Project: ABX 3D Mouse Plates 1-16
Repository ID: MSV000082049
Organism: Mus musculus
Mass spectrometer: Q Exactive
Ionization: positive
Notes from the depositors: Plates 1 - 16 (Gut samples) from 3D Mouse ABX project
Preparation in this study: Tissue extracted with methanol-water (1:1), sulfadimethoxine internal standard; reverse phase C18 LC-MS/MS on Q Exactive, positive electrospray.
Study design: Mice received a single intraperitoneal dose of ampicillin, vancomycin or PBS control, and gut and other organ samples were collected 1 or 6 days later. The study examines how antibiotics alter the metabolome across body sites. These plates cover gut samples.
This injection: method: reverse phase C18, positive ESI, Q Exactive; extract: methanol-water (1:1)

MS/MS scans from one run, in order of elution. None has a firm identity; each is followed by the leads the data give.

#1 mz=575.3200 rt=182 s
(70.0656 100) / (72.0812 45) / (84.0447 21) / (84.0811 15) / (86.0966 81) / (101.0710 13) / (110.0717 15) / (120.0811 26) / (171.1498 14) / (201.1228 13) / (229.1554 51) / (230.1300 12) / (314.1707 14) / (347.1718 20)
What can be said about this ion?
Ion C28H43N6O7+, likely [M+H]+ of C28H42N6O7; structure open. This scan alone may not settle the call.

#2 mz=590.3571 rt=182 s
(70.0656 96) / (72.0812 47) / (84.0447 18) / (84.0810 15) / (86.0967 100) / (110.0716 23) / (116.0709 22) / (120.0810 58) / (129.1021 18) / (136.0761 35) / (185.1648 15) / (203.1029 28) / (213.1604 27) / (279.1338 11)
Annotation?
[M+H]+ of C30H47N5O7; a weak lead is CC(C)CC(N)C(=O)NC(C(=O)NC(C(=O)NC(Cc1ccc(O)cc1)C(=O)N1CCCC1C(=O)O)C(C)C)C(C)C or something close to it.
Candidates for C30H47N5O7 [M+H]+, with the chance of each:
  CC(C)CC(N)C(=O)NC(C(=O)NC(C(=O)NC(Cc1ccc(O)cc1)C(=O)N1CCCC1C(=O)O)C(C)C)C(C)C (0.40)
  CC(C)CC(NC(=O)C(N)C(C)C)C(=O)NC(C(=O)NC(Cc1ccc(O)cc1)C(=O)N1CCCC1C(=O)O)C(C)C (in silico) (0.03)
  none of these (0.57)

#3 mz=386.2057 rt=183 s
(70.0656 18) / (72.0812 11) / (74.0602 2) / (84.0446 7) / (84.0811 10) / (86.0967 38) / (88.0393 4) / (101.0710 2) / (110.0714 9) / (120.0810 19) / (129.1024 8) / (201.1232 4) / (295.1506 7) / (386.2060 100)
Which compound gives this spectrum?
Small ions: 129.1024 C6H13N2O+, 120.0810 C8H10N+, 110.0714 C5H8N3+, 86.0967 C5H12N+, 84.0811 C5H10N+, 84.0446 C4H6NO+, 72.0812 C4H10N+, 70.0656 C4H8N+.

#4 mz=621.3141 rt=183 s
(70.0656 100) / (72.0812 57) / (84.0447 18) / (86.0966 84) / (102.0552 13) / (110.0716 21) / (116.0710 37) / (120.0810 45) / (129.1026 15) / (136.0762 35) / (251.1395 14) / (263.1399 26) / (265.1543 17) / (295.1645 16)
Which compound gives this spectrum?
Best ion formula, uncertain: C30H45N4O10+. Another ion of the same compound would help confirm this.

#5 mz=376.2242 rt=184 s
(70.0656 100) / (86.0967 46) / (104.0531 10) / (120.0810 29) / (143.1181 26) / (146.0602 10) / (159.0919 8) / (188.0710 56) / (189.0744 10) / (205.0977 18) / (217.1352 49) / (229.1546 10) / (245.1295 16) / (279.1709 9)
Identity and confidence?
Ion C20H30N3O4+, likely [M+H]+ of C20H29N3O4; structure open.

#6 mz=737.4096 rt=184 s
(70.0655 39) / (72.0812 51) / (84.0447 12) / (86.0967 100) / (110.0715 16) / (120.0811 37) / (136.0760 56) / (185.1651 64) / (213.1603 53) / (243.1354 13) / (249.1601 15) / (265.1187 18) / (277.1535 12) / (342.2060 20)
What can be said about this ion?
Ion C35H57N6O11+, likely [M+H]+ of C35H56N6O11; structure open.

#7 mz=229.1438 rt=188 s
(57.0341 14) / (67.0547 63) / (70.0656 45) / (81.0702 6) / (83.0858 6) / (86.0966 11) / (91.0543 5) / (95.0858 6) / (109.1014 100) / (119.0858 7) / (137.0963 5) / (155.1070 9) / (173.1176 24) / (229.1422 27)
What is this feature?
Small ions: 173.1176 C9H17O3+, 155.1070 C9H15O2+, 109.1014 C8H13+, 95.0858 C7H11+, 86.0966 C5H12N+, 70.0656 C4H8N+, 67.0547 C5H7+, 57.0341 C3H5O+.

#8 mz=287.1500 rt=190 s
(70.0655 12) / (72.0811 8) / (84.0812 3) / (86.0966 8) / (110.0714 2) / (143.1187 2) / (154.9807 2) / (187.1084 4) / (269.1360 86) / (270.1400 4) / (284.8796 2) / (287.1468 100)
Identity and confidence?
Small ions: 86.0966 C5H12N+, 72.0811 C4H10N+, 70.0655 C4H8N+.

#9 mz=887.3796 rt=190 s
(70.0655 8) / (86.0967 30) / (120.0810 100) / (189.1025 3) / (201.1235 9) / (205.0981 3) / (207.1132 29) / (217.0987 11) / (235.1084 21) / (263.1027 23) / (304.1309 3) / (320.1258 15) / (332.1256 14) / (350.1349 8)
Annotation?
Best ion formula, uncertain: C40H55N8O15+.

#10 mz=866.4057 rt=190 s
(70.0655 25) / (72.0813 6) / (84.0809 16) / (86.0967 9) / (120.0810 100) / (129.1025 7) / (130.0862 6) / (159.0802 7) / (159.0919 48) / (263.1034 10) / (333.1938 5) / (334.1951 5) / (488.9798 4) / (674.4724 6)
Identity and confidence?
Ion C41H56N9O12+, likely [M+H]+ of C41H55N9O12; structure open.
Candidates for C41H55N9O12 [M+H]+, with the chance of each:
  CC(=O)NC(C)C(=O)NC(Cc1ccccc1)C(=O)NC(CC(=O)O)C(=O)NCC(=O)NC(C(=O)NC(Cc1c[nH]c2ccccc12)C(=O)NC(CCCCN)C(=O)O)C(C)O (in silico) (0.12)
  none of these (0.88)

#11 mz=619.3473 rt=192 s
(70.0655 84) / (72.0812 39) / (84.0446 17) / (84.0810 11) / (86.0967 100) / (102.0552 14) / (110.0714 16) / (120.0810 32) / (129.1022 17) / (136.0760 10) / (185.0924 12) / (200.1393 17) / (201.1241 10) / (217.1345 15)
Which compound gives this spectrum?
Best ion formula, uncertain: C30H47N6O8+.

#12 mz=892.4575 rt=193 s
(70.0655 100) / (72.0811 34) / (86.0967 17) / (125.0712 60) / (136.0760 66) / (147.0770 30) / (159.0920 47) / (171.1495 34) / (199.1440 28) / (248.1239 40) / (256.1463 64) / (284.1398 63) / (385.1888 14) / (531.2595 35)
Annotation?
Likely CC(C)C(N)C(=O)NC(C(=O)NC(Cc1ccc(O)cc1)C(=O)N1CCCC1C(=O)NC(Cc1c[nH]c2ccccc12)C(=O)NC(C(=O)NC(CCC(N)=O)C(=O)O)C(C)O)C(C)C or a close isomer (C44H61N9O11, [M+H]+).
Candidates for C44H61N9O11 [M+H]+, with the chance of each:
  CC(C)C(N)C(=O)NC(C(=O)NC(Cc1ccc(O)cc1)C(=O)N1CCCC1C(=O)NC(Cc1c[nH]c2ccccc12)C(=O)NC(C(=O)NC(CCC(N)=O)C(=O)O)C(C)O)C(C)C (0.77)
  none of these (0.23)

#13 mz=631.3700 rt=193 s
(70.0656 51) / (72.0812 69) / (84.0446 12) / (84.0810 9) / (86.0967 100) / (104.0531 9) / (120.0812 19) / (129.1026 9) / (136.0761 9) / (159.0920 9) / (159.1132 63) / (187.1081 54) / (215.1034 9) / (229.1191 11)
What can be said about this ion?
Small ions: 159.1132 C7H15N2O2+, 159.0920 C10H11N2+, 120.0812 C8H10N+, 86.0967 C5H12N+, 84.0810 C5H10N+, 84.0446 C4H6NO+, 72.0812 C4H10N+, 70.0656 C4H8N+. Ranked ion formulas (unconfirmed): C33H51N4O8+ (96% of fragment height).

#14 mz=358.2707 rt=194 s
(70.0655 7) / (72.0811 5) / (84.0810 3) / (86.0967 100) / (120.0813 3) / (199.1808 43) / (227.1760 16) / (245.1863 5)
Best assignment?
Ion C18H36N3O4+, likely [M+H]+ of C18H35N3O4; structure open.
Candidates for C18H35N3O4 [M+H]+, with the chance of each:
  Leu-leu-leu, CC(C)CC(N)C(=O)NC(CC(C)C)C(=O)NC(CC(C)C)C(=O)O (0.15)
  Ile-Ile-Ile, CCC(C)C(N)C(=O)NC(C(=O)NC(C(=O)O)C(C)CC)C(C)CC (0.04)
  none of these (0.81)

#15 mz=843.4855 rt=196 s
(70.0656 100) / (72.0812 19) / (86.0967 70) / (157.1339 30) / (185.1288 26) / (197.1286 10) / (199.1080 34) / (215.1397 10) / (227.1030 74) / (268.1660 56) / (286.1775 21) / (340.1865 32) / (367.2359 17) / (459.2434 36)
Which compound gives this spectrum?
Small ions: 157.1339 C8H17N2O+, 86.0967 C5H12N+, 72.0812 C4H10N+, 70.0656 C4H8N+.

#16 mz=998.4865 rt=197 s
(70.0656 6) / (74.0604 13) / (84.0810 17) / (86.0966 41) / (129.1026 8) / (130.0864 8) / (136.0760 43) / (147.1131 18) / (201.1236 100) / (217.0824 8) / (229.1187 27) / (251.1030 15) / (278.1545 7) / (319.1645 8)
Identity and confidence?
Ion C44H72N9O15S+, likely [M+H]+ of C44H71N9O15S; structure open.
Candidates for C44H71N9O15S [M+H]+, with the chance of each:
  CSCCC(NC(=O)C(CC(C)C)NC(=O)C(Cc1ccc(O)cc1)NC(=O)C(CC(=O)O)NC(=O)C(NC(=O)C(CC(C)C)NC(=O)C(N)CC(=O)O)C(C)O)C(=O)NC(CCCCN)C(=O)O (in silico) (0.10)
  none of these (0.90)

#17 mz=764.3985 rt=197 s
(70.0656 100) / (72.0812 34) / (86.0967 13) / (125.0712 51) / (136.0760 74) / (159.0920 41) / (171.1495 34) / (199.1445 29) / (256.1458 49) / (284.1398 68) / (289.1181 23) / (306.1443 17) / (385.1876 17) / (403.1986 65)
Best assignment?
Likely CC(C)C(N)C(=O)NC(C(=O)NC(Cc1ccc(O)cc1)C(=O)N1CCCC1C(=O)NC(Cc1c[nH]c2ccccc12)C(=O)NC(C(=O)O)C(C)O)C(C)C or a close isomer (C39H53N7O9, [M+H]+). Class: Polypeptides.
Candidates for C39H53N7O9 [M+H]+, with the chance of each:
  CC(C)C(N)C(=O)NC(C(=O)NC(Cc1ccc(O)cc1)C(=O)N1CCCC1C(=O)NC(Cc1c[nH]c2ccccc12)C(=O)NC(C(=O)O)C(C)O)C(C)C (0.78)
  none of these (0.22)

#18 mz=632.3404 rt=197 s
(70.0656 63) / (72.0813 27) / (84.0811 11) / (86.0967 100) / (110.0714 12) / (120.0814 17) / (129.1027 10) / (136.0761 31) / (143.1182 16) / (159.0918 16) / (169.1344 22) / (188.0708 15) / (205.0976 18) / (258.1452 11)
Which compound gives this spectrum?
Best ion formula, uncertain: C30H46N7O8+.

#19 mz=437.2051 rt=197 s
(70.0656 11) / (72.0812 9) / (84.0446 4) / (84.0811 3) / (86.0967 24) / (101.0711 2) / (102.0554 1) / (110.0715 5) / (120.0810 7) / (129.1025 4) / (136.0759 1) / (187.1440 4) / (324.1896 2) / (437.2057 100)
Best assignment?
Ion C23H30N2NaO5+, likely [M+Na]+ of C23H30N2O5; structure open. Another ion of the same compound would help confirm this.

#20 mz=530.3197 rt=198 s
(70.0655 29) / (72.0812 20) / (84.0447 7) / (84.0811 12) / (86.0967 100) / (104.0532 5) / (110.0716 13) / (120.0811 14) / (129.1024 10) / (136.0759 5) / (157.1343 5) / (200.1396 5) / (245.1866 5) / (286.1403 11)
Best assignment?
Best ion formula, uncertain: C24H44N5O8+. This scan alone may not settle the call.

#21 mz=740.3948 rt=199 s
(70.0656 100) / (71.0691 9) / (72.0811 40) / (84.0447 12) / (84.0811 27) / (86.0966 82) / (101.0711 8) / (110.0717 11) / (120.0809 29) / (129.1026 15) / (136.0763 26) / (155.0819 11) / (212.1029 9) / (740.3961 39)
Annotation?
Best ion formula, uncertain: C35H55N7NaO9+. Another ion of the same compound would help confirm this.

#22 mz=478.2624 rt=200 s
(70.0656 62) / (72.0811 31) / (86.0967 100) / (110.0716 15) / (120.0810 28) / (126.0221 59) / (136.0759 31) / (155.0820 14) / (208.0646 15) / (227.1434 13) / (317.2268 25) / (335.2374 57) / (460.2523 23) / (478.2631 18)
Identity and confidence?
Losses from the precursor: H2O to 460.2523. Ion formula C26H40NO5S+; adduct and structure open. Class: Steroids and steroid derivatives. This scan alone may not settle the call.
Candidates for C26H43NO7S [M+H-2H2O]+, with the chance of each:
  7-oxo-taurodeoxycholate, CC(CCC(=O)NCCS(=O)(=O)O)C1CCC2C3C(=O)CC4CC(O)CCC4(C)C3CC(O)C12C (0.10)
  none of these (0.90)

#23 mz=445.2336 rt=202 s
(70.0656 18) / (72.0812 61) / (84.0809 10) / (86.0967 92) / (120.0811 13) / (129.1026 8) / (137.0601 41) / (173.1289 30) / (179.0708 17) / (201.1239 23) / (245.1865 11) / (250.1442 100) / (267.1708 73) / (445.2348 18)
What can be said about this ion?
[M+H]+ of C24H32N2O6; best candidate, uncertain: JBIR-94, COc1cc(CCC(=O)NCCCCNC(=O)CCc2ccc(O)c(OC)c2)ccc1O.
Candidates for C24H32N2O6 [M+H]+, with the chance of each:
  JBIR-94, COc1cc(CCC(=O)NCCCCNC(=O)CCc2ccc(O)c(OC)c2)ccc1O (0.62)
  COc1ccc(CCC(=O)NCCCCNC(=O)CCc2ccc(OC)c(O)c2)cc1O (in silico) (0.03)
  none of these (0.35)

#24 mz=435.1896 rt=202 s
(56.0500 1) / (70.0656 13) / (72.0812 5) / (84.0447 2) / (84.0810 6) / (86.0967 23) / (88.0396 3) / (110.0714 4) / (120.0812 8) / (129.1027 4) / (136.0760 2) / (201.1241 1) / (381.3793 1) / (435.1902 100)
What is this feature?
Best ion formula, uncertain: C23H28N2NaO5+. Another ion of the same compound would help confirm this.

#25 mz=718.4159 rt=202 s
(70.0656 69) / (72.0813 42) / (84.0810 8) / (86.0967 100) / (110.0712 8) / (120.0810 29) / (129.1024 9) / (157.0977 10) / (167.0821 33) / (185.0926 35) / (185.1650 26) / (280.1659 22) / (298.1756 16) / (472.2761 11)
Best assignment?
Ion C35H56N7O9+, likely [M+H]+ of C35H55N7O9; structure open.

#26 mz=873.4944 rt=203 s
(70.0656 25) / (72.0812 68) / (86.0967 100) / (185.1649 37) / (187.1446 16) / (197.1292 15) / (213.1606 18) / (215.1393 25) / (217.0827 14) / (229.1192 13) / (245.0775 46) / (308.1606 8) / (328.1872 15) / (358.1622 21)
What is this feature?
Best ion formula, uncertain: C39H69N8O14+.

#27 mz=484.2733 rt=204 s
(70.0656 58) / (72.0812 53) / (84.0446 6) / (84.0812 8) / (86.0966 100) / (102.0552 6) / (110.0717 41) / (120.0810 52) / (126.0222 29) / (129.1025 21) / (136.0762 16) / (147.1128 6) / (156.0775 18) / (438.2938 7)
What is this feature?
Best ion formula, uncertain: C25H42NO6S+. This scan alone may not settle the call.

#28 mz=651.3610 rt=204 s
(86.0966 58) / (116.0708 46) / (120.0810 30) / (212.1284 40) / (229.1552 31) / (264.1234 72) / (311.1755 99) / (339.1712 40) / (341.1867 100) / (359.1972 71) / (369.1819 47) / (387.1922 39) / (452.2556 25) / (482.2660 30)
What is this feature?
Best ion formula, uncertain: C32H51N4O10+.

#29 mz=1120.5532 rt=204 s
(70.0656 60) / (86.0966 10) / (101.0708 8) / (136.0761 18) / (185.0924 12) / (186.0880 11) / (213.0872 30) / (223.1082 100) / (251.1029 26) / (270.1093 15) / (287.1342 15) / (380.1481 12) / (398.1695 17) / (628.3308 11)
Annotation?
Small ions: 136.0761 C8H10NO+, 101.0708 C4H9N2O+, 86.0966 C5H12N+, 70.0656 C4H8N+.
